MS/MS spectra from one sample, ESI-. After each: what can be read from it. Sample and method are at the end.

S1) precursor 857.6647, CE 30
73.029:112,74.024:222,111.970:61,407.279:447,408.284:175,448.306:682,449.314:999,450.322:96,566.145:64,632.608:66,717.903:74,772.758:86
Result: No annotation. Eluted at 736 s.

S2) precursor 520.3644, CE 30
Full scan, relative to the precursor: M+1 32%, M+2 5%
57.932:6,130.087:597 (C6H12NO2-),131.091:12,456.349:8,458.364:37 (C29H48NO3- loss of CH2O3),520.364:999 (precursor)
Result: [M-H]- of C30H51NO6; a weak lead is Ile-CA, CCC(C)C(NC(=O)CCC(C)C1CCC2C3C(O)CC4CC(O)CCC4(C)C3CC(O)C12C)C(=O)O or something close to it. Eluted at 746 s.
Chance of each structure for C30H51NO6 [M-H]-: Leucocholic acid, CC(C)CC(NC(=O)CCC(C)C1CCC2C3C(O)CC4CC(O)CCC4(C)C3CC(O)C12C)C(=O)O, p=0.08; CC(CCC(=O)NCCCCCC(=O)O)C1CCC2C3C(O)CC4CC(O)CCC4(C)C3CC(O)C12C, p=0.06; Ile-CA, CCC(C)C(NC(=O)CCC(C)C1CCC2C3C(O)CC4CC(O)CCC4(C)C3CC(O)C12C)C(=O)O, p=0.04; CCC(C)C(NC(=O)CCC(C)C1CCC2C3CC(O)C4CC(O)CCC4(C)C3CC(O)C12C)C(=O)O, p=0.04; something else, p=0.78

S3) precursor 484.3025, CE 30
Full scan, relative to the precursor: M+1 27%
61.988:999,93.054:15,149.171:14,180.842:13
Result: Tentative composition C27H43NNaO5-. Another ion of the same compound would help confirm this. Eluted at 721 s.

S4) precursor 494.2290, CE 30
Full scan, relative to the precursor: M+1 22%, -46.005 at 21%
54.916:55,96.960:656,102.056:53 (C4H8NO2-),120.082:611 (C8H10N-),124.076:603 (C7H10NO-),134.097:99 (C9H12N-),146.061:136 (C9H8NO-),164.071:279 (C9H10NO2-),257.165:550 (C16H21N2O-),289.155:619 (C16H21N2O3-),301.155:45 (C17H21N2O3- loss of C10H11NO3),448.223:404 (C26H30N3O4- loss of CH2O2),449.228:56,494.227:999 (precursor)
Result: Tentative composition C27H32N3O6-. Eluted at 718 s.

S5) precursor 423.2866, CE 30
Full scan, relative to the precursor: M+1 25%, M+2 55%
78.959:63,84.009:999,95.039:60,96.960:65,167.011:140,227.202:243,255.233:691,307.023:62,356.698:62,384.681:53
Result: Candidate ion formulas, none certain: C23H39N2O5- (56% of fragment height). The first would be C23H40N2O5 as [M-H]-. If C23H39N2O5-: fragment formulas: 255.233 C16H31O2-, 227.202 C14H27O2-, 84.009 C3H2NO2-. Eluted at 762 s.

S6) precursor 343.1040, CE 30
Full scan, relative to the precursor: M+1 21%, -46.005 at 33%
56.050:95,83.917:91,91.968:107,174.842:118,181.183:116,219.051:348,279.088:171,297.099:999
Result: Mass differences fit CH2O2 to 297.099, CH2O2 + H2O to 279.088. Eluted at 726 s.

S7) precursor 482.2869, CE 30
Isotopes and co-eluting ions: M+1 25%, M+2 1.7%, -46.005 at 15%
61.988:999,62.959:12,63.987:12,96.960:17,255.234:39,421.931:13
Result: Candidate ion formulas, none certain: C24H40N3O7- (60% of fragment height). Eluted at 752 s.

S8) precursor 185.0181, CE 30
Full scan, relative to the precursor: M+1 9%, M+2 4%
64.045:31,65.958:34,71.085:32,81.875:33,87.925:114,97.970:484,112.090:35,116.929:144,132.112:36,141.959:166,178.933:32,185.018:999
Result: Likely inorganic or metal-containing ion. Eluted at 753 s.

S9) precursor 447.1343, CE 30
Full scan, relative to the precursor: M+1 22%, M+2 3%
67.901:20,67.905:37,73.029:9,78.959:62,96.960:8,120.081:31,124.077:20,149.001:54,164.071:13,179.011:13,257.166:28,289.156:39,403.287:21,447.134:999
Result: No annotation. Eluted at 721 s.

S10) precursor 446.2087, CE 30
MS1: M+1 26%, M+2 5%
116.050:999 (C8H6N-),221.931:37,253.135:40,255.150:134 (C16H19N2O- loss of C10H9NO3),273.183:45,285.124:103 (C16H17N2O3- loss of C10H11NO),287.139:113 (C16H19N2O3- loss of C10H9NO),331.022:39,354.163:53,356.177:97 (C23H22N3O- loss of C3H6O3),370.193:516 (C24H24N3O- loss of C2H4O3),371.199:174,403.189:65,414.180:237
Result: Tentative composition C26H28N3O4-. Eluted at 755 s.

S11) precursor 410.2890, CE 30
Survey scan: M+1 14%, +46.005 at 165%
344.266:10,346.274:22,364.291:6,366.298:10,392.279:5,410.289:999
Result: Mass differences fit CO2 to 366.298, CH2O2 + H2O to 346.274. Eluted at 735 s.

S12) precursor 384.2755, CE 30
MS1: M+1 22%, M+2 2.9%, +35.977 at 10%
86.025:74 (C3H4NO2-),112.985:93,121.029:999 (C7H5O2-),122.033:346,136.910:91,191.034:85,226.059:101,296.062:100,310.688:78,312.096:173,314.073:179,338.270:317 (C20H36NO3- loss of CH2O2),340.091:180,384.278:97 (precursor)
Result: Tentative composition C21H38NO5-. Eluted at 762 s.

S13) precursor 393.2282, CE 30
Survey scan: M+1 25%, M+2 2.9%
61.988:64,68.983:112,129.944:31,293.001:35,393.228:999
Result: Tentative composition C22H33O6-. A better scan would help confirm this. Eluted at 724 s.

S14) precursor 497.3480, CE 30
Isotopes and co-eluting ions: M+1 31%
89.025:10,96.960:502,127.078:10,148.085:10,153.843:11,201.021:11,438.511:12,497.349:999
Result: Tentative composition C28H49O7-. A better scan would help confirm this. Eluted at 744 s.

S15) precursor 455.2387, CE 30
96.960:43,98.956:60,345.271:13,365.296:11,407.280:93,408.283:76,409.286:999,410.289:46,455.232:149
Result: Tentative composition C24H37O6S-. What was isolated is the M+2 isotope of that ion. The spectrum may be mixed. Eluted at 736 s.

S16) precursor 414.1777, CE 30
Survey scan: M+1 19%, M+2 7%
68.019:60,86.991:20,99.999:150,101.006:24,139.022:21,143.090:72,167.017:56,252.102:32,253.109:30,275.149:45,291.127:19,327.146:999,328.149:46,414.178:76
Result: Candidate ion formulas, none certain: C20H32NO4S2- (84% of fragment height). The first would be C20H33NO4S2 as [M-H]-. If C20H32NO4S2-: assigned ions: 327.146 C17H27O2S2-, 167.017 C8H7O2S-, 143.090 C8H15S-. Eluted at 728 s.

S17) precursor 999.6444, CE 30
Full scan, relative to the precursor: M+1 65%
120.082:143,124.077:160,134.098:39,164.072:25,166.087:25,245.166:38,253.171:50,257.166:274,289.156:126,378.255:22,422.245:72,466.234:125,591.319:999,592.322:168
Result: No annotation. Eluted at 744 s.

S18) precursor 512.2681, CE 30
56.921:57,61.988:40,79.055:29 (C6H7-),79.957:115,90.894:25,96.959:44 (HO4S-),145.029:48 (C9H5O2-),149.987:33 (C3H4NO4S-),186.079:32,284.266:28,334.168:110 (C15H28NO5S- loss of C11H14O2),388.728:26,464.819:27,512.267:999 (precursor)
Result: Composition C26H42NO7S-; not identified further. A better scan would help confirm this. Eluted at 734 s.

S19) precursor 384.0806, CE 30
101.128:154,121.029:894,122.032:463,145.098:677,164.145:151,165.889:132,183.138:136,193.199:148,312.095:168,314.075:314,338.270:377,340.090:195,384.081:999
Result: Composition C20H15O8-; not identified further. What was isolated is the M+1 isotope of that ion. The spectrum may be mixed. Eluted at 762 s.

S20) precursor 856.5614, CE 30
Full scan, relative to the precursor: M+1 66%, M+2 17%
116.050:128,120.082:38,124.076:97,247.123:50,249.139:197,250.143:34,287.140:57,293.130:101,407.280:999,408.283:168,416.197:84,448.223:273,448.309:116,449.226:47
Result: Unassigned. Eluted at 738 s.

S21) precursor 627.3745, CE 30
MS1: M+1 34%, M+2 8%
59.014:50 (C2H3O2-),67.905:27,67.909:52,71.014:65 (C3H3O2-),75.009:87 (C2H3O3-),85.029:176 (C4H5O2-),87.009:30 (C3H3O3-),89.024:31 (C3H5O3-),95.014:24 (C5H3O2-),99.009:23 (C4H3O3-),113.024:199 (C5H5O3-),157.014:25 (C6H5O5-),175.025:20 (C6H7O6-),627.374:999 (precursor)
Result: Ion C33H55O11-, likely [M-H]- of C33H56O11; structure open. Eluted at 726 s.

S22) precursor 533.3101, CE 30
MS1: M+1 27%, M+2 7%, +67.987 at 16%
96.960:42,138.109:34,149.956:25,283.188:25,401.305:71 (C26H41O3- loss of C2H5NaO5),465.321:999 (C27H45O6- loss of CHNaO2),466.324:102,487.304:78 (C27H44NaO6- loss of CH2O2),533.309:770 (precursor)
Result: Tentative composition C28H46NaO8-. Another ion of the same compound would help confirm this. Eluted at 754 s.

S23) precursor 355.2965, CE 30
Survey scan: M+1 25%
61.094:15,84.990:21,145.098:254 (C6H13N2O2-),161.983:18,226.217:21 (C14H28NO- loss of C6H11NO2),305.079:15,355.296:999 (precursor)
Result: Ion C20H39N2O3-, likely [M-H]- of C20H40N2O3; structure open. Eluted at 749 s.
Chance of each structure for C20H40N2O3 [M-H]-: N6-myristoyl lysine, CCCCCCCCCCCCCC(=O)NCCCCC(N)C(=O)O, p=0.30; Lys-C14:0, CCCCCCCCCCCCCC(=O)NC(CCCCN)C(=O)O, p=0.17; something else, p=0.53

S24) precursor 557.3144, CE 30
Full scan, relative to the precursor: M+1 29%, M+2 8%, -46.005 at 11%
61.926:49,61.988:30,79.957:562,80.965:42 (HO3S-),96.960:33 (HO4S-),163.076:77 (C10H11O2-),243.034:54 (C10H11O5S-),407.738:23,448.051:24,454.297:23,465.198:21,511.203:37,557.313:999 (precursor)
Result: Tentative composition C29H49O8S-. Eluted at 742 s.

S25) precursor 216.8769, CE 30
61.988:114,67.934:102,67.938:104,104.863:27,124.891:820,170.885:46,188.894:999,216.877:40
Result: Likely inorganic or metal-containing ion. Eluted at 718 s.

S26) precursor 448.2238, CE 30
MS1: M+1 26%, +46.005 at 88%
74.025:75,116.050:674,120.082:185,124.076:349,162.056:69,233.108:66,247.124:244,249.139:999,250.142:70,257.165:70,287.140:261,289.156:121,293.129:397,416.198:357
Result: Mass differences fit CH4O to 416.198. Candidate ion formulas, none certain: C26H30N3O4- (94% of fragment height). The first would be C26H31N3O4 as [M-H]-. If C26H30N3O4-: assigned ions: 416.198 C25H26N3O3-, 293.129 C18H17N2O2-, 289.156 C16H21N2O3-, 287.140 C16H19N2O3-, 257.165 C16H21N2O-, 249.139 C17H17N2-, 247.124 C17H15N2-, 233.108 C16H13N2-, 162.056 C9H8NO2-, 124.076 C7H10NO-, 120.082 C8H10N-, 116.050 C8H6N-, 74.025 C2H4NO2-. Eluted at 738 s.

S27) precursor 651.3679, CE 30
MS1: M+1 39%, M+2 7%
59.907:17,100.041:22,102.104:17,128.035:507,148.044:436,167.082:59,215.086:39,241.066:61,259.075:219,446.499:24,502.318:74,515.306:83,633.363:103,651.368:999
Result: Unknown. Eluted at 731 s.

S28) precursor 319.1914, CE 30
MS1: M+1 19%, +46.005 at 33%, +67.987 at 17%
121.029:51 (C7H5O2- loss of C12H22O2),135.045:25 (C8H7O2- loss of C11H20O2),149.061:28 (C9H9O2- loss of C10H18O2),150.068:452 (C9H10O2-•),151.072:24,155.107:12,163.076:285 (C10H11O2- loss of C9H16O2),171.138:12,260.175:16,275.201:117 (C18H27O2- loss of CO2),301.180:14,304.167:40,307.190:15,319.191:999 (precursor)
Result: Tentatively 5'-Carboxy-alpha-chromanol, Cc1c(C)c2c(c(C)c1O)CCC(C)(CCCC(C)C(=O)O)O2 (C19H28O4, [M-H]-). Eluted at 764 s.
Chance of each structure for C19H28O4 [M-H]-: 5'-Carboxy-alpha-chromanol, Cc1c(C)c2c(c(C)c1O)CCC(C)(CCCC(C)C(=O)O)O2, p=0.53; CC1=C(C)C(=O)C(CCCCCCCCCC(=O)O)=C(C)C1=O, p=0.06; CCCCCCC1(C(=O)O)CCc2c(C)c(O)c(C)c(C)c2O1, p=0.06; CCC1CCc2c(C)c(O)c(C)c(C)c2OCCCCC(=O)O1, p=0.03; something else, p=0.32

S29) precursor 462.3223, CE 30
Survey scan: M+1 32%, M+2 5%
61.988:31,88.040:559 (C3H6NO2-),91.872:9,201.865:10,277.866:9,282.712:10,462.322:999 (precursor)
Result: Tentative composition C27H44NO5-. Class: Steroids and steroid derivatives. Eluted at 751 s.
Chance of each structure for C27H45NO5 [M-H]-: Sarcoursodeoxycholic acid, CC(CCC(=O)N(C)CC(=O)O)C1CCC2C3C(O)CC4CC(O)CCC4(C)C3CCC12C, p=0.23; Ala-DCA, CC(NC(=O)CCC(C)C1CCC2C3CCC4CC(O)CCC4(C)C3CC(O)C12C)C(=O)O, p=0.08; CC(CCC(=O)N(C)CC(=O)O)C1CCC2C3CCC4CC(O)CCC4(C)C3CC(O)C12C, p=0.07; something else, p=0.62

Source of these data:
MS platform: Thermo Scientific Q Exactive Plus
Accession: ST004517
